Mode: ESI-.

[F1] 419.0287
data = [(419.0286, 66, "C15H15O12S- (precursor)"), (340.0761, 2), (339.0714, 17), (304.1325, 2), (303.1478, 2), (285.1384, 2), (242.0050, 2), (241.0023, 36, "C6H9O8S-"), (222.9914, 1), (178.0221, 6), (177.0192, 100, "C9H5O4-"), (176.0116, 1), (164.9864, 1), (138.9707, 7, "C2H3O5S-"), (133.0294, 5, "C8H5O2-"), (132.0303, 1), (115.0877, 1), (115.0037, 2), (113.0245, 1), (105.0345, 1), (101.0243, 2), (96.9600, 80, "HO4S-"), (89.0244, 1), (88.0402, 3), (87.0087, 1), (80.9651, 3), (79.9574, 2), (73.0405, 1), (71.0515, 1), (71.0138, 5, "C3H3O2-"), (61.9883, 5), (59.0138, 15, "C2H3O2-")]
Best ion formula, uncertain: C15H15O12S-. CE 27.5.

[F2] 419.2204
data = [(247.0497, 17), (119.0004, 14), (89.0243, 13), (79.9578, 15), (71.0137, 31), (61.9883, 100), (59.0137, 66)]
Small ions: 89.0243 C3H5O3-, 71.0137 C3H3O2-, 59.0137 C2H3O2-. CE 27.5.

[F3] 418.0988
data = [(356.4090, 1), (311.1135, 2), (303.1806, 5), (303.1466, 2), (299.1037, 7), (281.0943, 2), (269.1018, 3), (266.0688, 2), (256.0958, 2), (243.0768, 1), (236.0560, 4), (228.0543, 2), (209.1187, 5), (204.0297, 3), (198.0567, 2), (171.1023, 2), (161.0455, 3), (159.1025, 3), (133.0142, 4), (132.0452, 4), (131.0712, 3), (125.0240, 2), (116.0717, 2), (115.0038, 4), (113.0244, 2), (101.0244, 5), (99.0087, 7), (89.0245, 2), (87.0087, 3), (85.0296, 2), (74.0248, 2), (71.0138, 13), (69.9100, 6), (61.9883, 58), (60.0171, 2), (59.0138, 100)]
Small ions: 101.0244 C4H5O3-, 99.0087 C4H3O3-, 71.0138 C3H3O2-, 59.0138 C2H3O2-. CE 27.5.

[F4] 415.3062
data = [(231.1720, 1), (59.0138, 100, "C2H3O2-")]
Likely formula C23H44O6 ([M-H]-, ion C23H43O6-). CE 27.5.

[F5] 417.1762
data = [(417.1765, 28, "C19H29O10- (precursor)"), (255.1236, 26, "C13H19O5-"), (237.1130, 28, "C13H17O4-"), (225.1132, 3), (219.1024, 14, "C13H15O3-"), (208.1061, 5), (207.1024, 87, "C12H15O3-"), (201.0914, 6), (195.0662, 4, "C10H11O4-"), (190.0954, 5), (189.0919, 100, "C12H13O2-"), (179.1074, 4, "C11H15O2-"), (177.0920, 33, "C11H13O2-"), (173.0607, 9, "C11H9O2-"), (163.0763, 7, "C10H11O2-"), (161.0974, 6, "C11H13O-"), (159.0815, 6, "C11H11O-"), (151.0764, 18, "C9H11O2-"), (147.0813, 4, "C10H11O-"), (145.0659, 12, "C10H9O-"), (144.0580, 8), (135.0451, 3), (133.0300, 5, "C8H5O2-"), (125.0607, 3), (123.0812, 4), (119.0352, 5, "C4H7O4-"), (113.0241, 5, "C5H5O3-"), (101.0242, 7, "C4H5O3-"), (96.9599, 3), (89.0244, 9, "C3H5O3-"), (85.0294, 4, "C4H5O2-"), (75.0087, 3), (71.0138, 12, "C3H3O2-"), (61.9882, 3), (59.0138, 18, "C2H3O2-"), (57.0344, 4)]
Best ion formula, uncertain: C19H29O10-. CE 27.5.

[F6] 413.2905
data = [(60.0171, 1), (59.0137, 100, "C2H3O2-")]
Composition C23H41O6-; not identified further. CE 27.5.

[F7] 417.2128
data = [(417.2150, 1, "C20H33O9- (precursor)"), (111.0816, 1), (61.9882, 1), (60.0171, 1), (59.0137, 100, "C2H3O2-")]
Best ion formula, uncertain: C20H33O9-. CE 27.5.

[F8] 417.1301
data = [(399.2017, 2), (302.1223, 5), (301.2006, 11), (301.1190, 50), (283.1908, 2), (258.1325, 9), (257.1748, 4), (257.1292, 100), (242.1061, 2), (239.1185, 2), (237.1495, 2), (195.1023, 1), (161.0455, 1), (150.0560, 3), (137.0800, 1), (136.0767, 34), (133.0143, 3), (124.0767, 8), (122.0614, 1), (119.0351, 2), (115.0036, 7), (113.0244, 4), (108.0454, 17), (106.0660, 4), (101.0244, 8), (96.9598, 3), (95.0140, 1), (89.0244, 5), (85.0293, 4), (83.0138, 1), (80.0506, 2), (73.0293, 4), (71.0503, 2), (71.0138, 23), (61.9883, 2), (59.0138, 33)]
Small ions: 136.0767 C8H10NO-, 124.0767 C7H10NO-, 115.0036 C4H3O4-, 108.0454 C6H6NO-, 101.0244 C4H5O3-, 89.0244 C3H5O3-, 71.0138 C3H3O2-, 59.0138 C2H3O2-. CE 27.5.

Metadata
Species named by the depositors: Solanum nigrum
Mass spectrometer: Q Exactive
Project: Reference metabolome of Solanum nigrum, several tissues, redundant spectra removed
